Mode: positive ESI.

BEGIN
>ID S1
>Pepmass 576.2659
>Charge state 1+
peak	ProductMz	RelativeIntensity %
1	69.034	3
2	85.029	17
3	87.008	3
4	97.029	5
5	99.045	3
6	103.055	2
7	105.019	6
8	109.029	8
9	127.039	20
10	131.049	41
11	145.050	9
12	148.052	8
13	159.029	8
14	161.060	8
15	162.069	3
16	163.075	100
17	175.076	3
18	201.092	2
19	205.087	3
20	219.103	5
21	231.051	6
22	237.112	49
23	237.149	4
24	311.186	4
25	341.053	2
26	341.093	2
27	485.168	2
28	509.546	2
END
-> C26H42NO13+; most likely C26H38O13 as [M+NH4]+. No structure assigned. Confidence 0.76. It comes off at 6.2 min.
Peak formulas, by exact mass: m/z 85.029 C4H5O2+ | m/z 97.029 C5H5O2+ | m/z 105.019 C3H5O4+ | m/z 109.029 C6H5O2+ | m/z 127.039 C6H7O3+ | m/z 131.049 C9H7O+ | m/z 145.050 C6H9O4+ | m/z 159.029 C6H7O5+ | m/z 161.060 C10H9O2+ | m/z 163.075 C10H11O2+ | m/z 219.103 C13H15O3+ | m/z 231.051 C9H11O7+ | m/z 237.112 C13H17O4+

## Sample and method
Organism or sample type: Ficus benghalensis
Instrument: Orbitrap Fusion
Setting: botanical garden, adult live plants
Material: leaf
Dataset: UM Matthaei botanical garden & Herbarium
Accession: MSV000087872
